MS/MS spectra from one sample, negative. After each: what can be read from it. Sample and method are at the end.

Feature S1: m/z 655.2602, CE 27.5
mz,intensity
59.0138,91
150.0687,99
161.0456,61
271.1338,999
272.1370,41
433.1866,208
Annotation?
Best ion formula, uncertain: C31H43O15-.
Annotated peaks: 433.1866: C23H29O8- | 271.1338: C17H19O3- | 161.0456: C6H9O5- | 59.0138: C2H3O2-

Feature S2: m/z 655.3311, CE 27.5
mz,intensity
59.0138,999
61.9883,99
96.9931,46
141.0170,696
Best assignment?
Fragments with one fitting formula: 59.0138 C2H3O2-.

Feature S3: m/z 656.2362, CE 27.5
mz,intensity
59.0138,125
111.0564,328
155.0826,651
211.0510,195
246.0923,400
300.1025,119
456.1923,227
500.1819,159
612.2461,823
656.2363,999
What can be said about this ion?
Best ion formula, uncertain: C35H38N5O4S2-.
Annotated peaks: 656.2363: precursor | 612.2461: C34H38N5O2S2- | 456.1923: C27H26N3O4- | 155.0826: C7H11N2O2- | 111.0564: C5H7N2O- | 59.0138: C2H3O2-

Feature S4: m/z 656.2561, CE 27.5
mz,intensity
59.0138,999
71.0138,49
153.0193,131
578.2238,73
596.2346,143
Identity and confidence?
Formula candidates: C30H42NO15- (97% of fragment height). If right, neutral C30H43NO15, [M-H]-. Under C30H42NO15-: assigned ions: 596.2346 C28H38NO13-, 578.2238 C28H36NO12-, 153.0193 C7H5O4-, 71.0138 C3H3O2-, 59.0138 C2H3O2-. Precursor loses C2H4O2 to 596.2346.

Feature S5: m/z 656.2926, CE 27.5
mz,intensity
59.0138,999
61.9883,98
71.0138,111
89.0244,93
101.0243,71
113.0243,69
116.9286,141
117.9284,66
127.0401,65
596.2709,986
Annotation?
Best ion formula, uncertain: C31H46NO14-.
Annotated peaks: 596.2709: C29H42NO12- | 127.0401: C6H7O3- | 113.0243: C5H5O3- | 101.0243: C4H5O3- | 89.0244: C3H5O3- | 71.0138: C3H3O2- | 59.0138: C2H3O2-

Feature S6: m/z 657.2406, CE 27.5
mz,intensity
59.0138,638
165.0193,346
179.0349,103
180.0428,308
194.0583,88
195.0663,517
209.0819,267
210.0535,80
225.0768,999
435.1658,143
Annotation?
Tentatively COc1cc(C=CCO)cc(OC)c1OC(CO)C(O)c1cc(OC)c(OC2OC(CO)C(O)C(O)C2O)c(OC)c1 or a related isomer (C28H38O14, [M+CH3COO]-).
Annotated peaks: 435.1658: C22H27O9- | 225.0768: C11H13O5- | 209.0819: C11H13O4- | 195.0663: C10H11O4- | 180.0428: C9H8O4-• | 179.0349: C9H7O4- | 165.0193: C8H5O4- | 59.0138: C2H3O2-
Ranked candidates for C28H38O14 [M+CH3COO]-: 0.20 COc1cc(C=CCO)cc(OC)c1OC(CO)C(O)c1cc(OC)c(OC2OC(CO)C(O)C(O)C2O)c(OC)c1 | 0.80 not listed

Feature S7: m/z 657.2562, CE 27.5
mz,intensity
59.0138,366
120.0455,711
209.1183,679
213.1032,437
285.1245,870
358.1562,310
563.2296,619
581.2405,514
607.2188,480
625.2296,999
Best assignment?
Formula candidates: C35H37N4O9- (96% of fragment height). Precursor loses CH4O to 625.2296. Fragments with one fitting formula: 59.0138 C2H3O2-.

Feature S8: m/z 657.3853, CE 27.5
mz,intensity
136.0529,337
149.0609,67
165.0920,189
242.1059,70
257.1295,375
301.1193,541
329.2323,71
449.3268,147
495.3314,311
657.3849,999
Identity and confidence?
Precursor loses C6H10O5 to 495.3314.

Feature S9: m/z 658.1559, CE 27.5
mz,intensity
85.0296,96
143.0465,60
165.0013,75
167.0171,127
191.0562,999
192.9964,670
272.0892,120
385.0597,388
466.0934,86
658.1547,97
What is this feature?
Best ion formula, uncertain: C26H32N3O15S-.
Annotated peaks: 658.1547: precursor | 466.0934: C19H20N3O9S- | 385.0597: C16H17O9S- | 272.0892: C10H14N3O6- | 192.9964: C9H5O3S- | 191.0562: C7H11O6- | 167.0171: C8H7O2S- | 165.0013: C8H5O2S- | 143.0465: C5H7N2O3- | 85.0296: C4H5O2-
Ranked candidates for C26H33N3O15S [M-H]-: 0.10 NC(CCC(=O)NC(CSc1cc(C=CC(=O)OC2CC(O)(C(=O)O)CC(O)C2O)cc(O)c1O)C(=O)NCC(=O)O)C(=O)O (in silico) | 0.06 NC(CCC(=O)NC(CSc1c(C=CC(=O)OC2CC(O)(C(=O)O)CC(O)C2O)ccc(O)c1O)C(=O)NCC(=O)O)C(=O)O (in silico) | 0.84 not listed

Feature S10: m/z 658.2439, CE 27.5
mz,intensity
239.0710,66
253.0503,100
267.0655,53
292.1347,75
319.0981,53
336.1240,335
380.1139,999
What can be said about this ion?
Formula candidates: C32H40N3O10S- (97% of fragment height).

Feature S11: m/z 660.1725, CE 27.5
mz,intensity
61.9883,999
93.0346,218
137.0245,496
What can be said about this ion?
Formula candidates: C34H30NO13- (86% of fragment height). Under C34H30NO13-: fragments: 137.0245 C7H5O3-, 93.0346 C6H5O-.

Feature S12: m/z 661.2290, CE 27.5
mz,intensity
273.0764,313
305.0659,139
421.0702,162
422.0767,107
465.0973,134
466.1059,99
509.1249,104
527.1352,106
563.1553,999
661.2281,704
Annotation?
Not annotated.

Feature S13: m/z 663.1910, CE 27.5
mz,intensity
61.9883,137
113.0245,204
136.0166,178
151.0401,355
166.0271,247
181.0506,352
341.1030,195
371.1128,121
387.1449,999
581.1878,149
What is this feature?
Formula candidates: C31H35O16- (95% of fragment height). Fragments with one fitting formula: 113.0245 C5H5O3-.

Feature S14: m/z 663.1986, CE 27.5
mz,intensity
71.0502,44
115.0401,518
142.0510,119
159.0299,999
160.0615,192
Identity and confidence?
Formula candidates: C37H31N2O10- (96% of fragment height). Fragments with one fitting formula: 160.0615 C6H10NO4-, 159.0299 C6H7O5-, 142.0510 C6H8NO3-, 115.0401 C5H7O3-.

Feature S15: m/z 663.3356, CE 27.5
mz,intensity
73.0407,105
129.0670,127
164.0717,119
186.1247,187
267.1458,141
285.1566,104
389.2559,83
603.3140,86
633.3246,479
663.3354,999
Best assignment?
Best ion formula, uncertain: C31H47N6O10-.
Annotated peaks: 663.3354: precursor | 633.3246: C30H45N6O9- | 603.3140: C29H43N6O8- | 186.1247: C8H16N3O2- | 164.0717: C9H10NO2- | 129.0670: C5H9N2O2- | 73.0407: C2H5N2O-

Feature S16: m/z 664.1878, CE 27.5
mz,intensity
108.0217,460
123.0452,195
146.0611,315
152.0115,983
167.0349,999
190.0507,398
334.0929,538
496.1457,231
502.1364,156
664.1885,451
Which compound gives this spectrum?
Best ion formula, uncertain: C30H34NO16-.
Annotated peaks: 664.1885: precursor | 502.1364: C24H24NO11- | 496.1457: C22H26NO12- | 334.0929: C16H16NO7- | 190.0507: C10H8NO3- | 167.0349: C8H7O4- | 152.0115: C7H4O4-• | 146.0611: C9H8NO- | 123.0452: C7H7O2- | 108.0217: C6H4O2-•

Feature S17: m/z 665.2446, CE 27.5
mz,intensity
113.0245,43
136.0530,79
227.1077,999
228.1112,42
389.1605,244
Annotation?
Best ion formula, uncertain: C32H41O15-.
Annotated peaks: 389.1605: C21H25O7- | 227.1077: C15H15O2- | 113.0245: C5H5O3-

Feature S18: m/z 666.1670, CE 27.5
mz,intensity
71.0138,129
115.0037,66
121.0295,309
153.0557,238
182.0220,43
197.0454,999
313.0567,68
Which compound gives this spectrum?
Best ion formula, uncertain: C29H32NO17-.
Annotated peaks: 313.0567: C13H13O9- | 197.0454: C9H9O5- | 153.0557: C8H9O3- | 121.0295: C7H5O2- | 115.0037: C4H3O4- | 71.0138: C3H3O2-

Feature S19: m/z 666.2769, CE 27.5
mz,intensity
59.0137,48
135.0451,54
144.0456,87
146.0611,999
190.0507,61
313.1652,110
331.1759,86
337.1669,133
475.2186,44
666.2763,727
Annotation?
Formula candidates: C32H44NO14- (100% of fragment height). Under C32H44NO14-: assigned ions: 475.2186 C22H35O11-, 337.1669 C18H25O6-, 331.1759 C16H27O7-, 313.1652 C16H25O6-, 190.0507 C10H8NO3-, 146.0611 C9H8NO-, 144.0456 C9H6NO-, 135.0451 C8H7O2-, 59.0137 C2H3O2-.

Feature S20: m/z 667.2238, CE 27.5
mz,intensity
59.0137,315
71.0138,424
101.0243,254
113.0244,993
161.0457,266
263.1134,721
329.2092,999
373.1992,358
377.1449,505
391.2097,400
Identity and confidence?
Best ion formula, uncertain: C31H39O16-.
Annotated peaks: 377.1449: C16H25O10- | 263.1134: C11H19O7- | 161.0457: C6H9O5- | 113.0244: C5H5O3- | 101.0243: C4H5O3- | 71.0138: C3H3O2- | 59.0137: C2H3O2-

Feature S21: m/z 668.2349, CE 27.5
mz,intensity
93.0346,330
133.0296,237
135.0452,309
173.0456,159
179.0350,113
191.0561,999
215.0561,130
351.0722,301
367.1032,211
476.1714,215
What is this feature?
Formula candidates: C34H38NO13- (100% of fragment height). If right, neutral C34H39NO13, [M-H]-. Under C34H38NO13-: main product ions: 476.1714 C27H26NO7-, 367.1032 C17H19O9-, 351.0722 C16H15O9-, 215.0561 C9H11O6-, 191.0561 C7H11O6-, 179.0350 C9H7O4-, 173.0456 C7H9O5-, 135.0452 C8H7O2-, 133.0296 C8H5O2-, 93.0346 C6H5O-.

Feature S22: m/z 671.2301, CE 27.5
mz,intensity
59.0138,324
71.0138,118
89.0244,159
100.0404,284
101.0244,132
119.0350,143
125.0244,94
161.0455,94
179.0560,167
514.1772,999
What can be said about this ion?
Formula candidates: C29H39N2O16- (100% of fragment height). Under C29H39N2O16-: fragment formulas: 514.1772 C19H32NO15-, 179.0560 C6H11O6-, 161.0455 C6H9O5-, 125.0244 C6H5O3-, 119.0350 C4H7O4-, 101.0244 C4H5O3-, 100.0404 C4H6NO2-, 89.0244 C3H5O3-, 71.0138 C3H3O2-, 59.0138 C2H3O2-.

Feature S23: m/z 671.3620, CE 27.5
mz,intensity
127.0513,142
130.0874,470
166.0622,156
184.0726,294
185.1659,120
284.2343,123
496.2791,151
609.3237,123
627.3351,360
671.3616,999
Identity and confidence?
Fragments with one fitting formula: 130.0874 C6H12NO2-, 127.0513 C5H7N2O2-.

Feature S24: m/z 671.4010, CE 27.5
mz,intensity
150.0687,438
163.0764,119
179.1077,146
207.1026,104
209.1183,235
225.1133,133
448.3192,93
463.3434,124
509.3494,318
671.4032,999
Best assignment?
Formula candidates: C35H59O12- (97% of fragment height). Under C35H59O12-: assigned ions: 509.3494 C29H49O7-, 463.3434 C28H47O5-, 225.1133 C12H17O4-, 209.1183 C12H17O3-, 207.1026 C12H15O3-, 179.1077 C11H15O2-, 163.0764 C10H11O2-. Precursor loses C6H10O5 to 509.3494.

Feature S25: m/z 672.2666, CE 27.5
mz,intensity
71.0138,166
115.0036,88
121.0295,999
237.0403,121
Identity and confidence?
Formula candidates: C34H42NO13- (85% of fragment height). If right, neutral C34H43NO13, [M-H]-. Under C34H42NO13-: main product ions: 237.0403 C11H9O6-, 121.0295 C7H5O2-, 115.0036 C4H3O4-, 71.0138 C3H3O2-.

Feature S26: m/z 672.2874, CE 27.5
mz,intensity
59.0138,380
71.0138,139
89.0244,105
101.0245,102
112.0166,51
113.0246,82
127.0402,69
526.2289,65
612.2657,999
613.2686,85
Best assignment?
Best ion formula, uncertain: C31H46NO15-.
Annotated peaks: 612.2657: C29H42NO13- | 526.2289: C25H36NO11- | 127.0402: C6H7O3- | 113.0246: C5H5O3- | 101.0245: C4H5O3- | 89.0244: C3H5O3- | 71.0138: C3H3O2- | 59.0138: C2H3O2-

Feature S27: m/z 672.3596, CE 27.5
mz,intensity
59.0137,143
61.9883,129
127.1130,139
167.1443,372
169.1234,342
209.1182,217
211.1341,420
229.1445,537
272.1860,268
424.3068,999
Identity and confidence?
Formula candidates: C33H54NO13- (90% of fragment height). Under C33H54NO13-: fragments: 424.3068 C24H42NO5-, 272.1860 C14H26NO4-, 229.1445 C12H21O4-, 211.1341 C12H19O3-, 209.1182 C12H17O3-, 169.1234 C10H17O2-, 167.1443 C11H19O-, 127.1130 C8H15O-, 59.0137 C2H3O2-.

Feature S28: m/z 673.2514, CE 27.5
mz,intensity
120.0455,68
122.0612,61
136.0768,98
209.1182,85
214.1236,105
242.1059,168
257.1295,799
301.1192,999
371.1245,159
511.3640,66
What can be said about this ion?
Formula candidates: C35H37N4O10- (93% of fragment height). Fragments with one fitting formula: 136.0768 C8H10NO-, 122.0612 C7H8NO-.

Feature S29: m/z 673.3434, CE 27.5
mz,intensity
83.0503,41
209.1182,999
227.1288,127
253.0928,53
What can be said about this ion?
Likely the lipid MGDG 24:4;O4 (C33H54O14, [M-H]-).
Annotated peaks: 253.0928: C9H17O8- | 227.1288: C12H19O4- | 209.1182: C12H17O3- | 83.0503: C5H7O-

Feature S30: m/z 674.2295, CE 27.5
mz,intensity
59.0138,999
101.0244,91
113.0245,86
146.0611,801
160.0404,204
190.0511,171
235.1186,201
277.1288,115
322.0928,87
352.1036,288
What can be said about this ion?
Formula candidates: C29H40NO17- (98% of fragment height). Under C29H40NO17-: fragment formulas: 352.1036 C16H18NO8-, 322.0928 C15H16NO7-, 277.1288 C12H21O7-, 235.1186 C10H19O6-, 190.0511 C10H8NO3-, 160.0404 C9H6NO2-, 146.0611 C9H8NO-, 113.0245 C5H5O3-, 101.0244 C4H5O3-, 59.0138 C2H3O2-.

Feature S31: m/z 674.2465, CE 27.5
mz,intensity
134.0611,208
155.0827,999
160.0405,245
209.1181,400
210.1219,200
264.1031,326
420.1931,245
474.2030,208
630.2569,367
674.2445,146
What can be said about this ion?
Formula candidates: C34H36N5O10- (97% of fragment height). Precursor loses CO2 to 630.2569. Fragments with one fitting formula: 155.0827 C7H11N2O2-.

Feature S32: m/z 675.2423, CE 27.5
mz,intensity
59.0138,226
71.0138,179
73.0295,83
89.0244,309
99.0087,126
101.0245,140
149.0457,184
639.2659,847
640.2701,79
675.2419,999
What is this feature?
Best ion formula, uncertain: C31H44ClO14-.
Annotated peaks: 675.2419: precursor | 639.2659: C31H43O14- | 149.0457: C5H9O5- | 101.0245: C4H5O3- | 99.0087: C4H3O3- | 89.0244: C3H5O3- | 73.0295: C3H5O2- | 71.0138: C3H3O2- | 59.0138: C2H3O2-

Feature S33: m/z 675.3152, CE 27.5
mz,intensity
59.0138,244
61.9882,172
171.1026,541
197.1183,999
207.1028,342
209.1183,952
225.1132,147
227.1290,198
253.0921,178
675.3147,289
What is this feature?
Fragments with one fitting formula: 171.1026 C9H15O3-, 59.0138 C2H3O2-.

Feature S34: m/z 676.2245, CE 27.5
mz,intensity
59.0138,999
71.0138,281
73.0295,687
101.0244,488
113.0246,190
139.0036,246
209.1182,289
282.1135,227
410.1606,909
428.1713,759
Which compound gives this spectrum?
Best ion formula, uncertain: C32H38NO15-.
Annotated peaks: 428.1713: C23H26NO7- | 410.1606: C23H24NO6- | 282.1135: C17H16NO3- | 209.1182: C12H17O3- | 113.0246: C5H5O3- | 101.0244: C4H5O3- | 73.0295: C3H5O2- | 71.0138: C3H3O2- | 59.0138: C2H3O2-

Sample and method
Source given for the study: Stemona japonica
MS platform: Q Exactive
Project: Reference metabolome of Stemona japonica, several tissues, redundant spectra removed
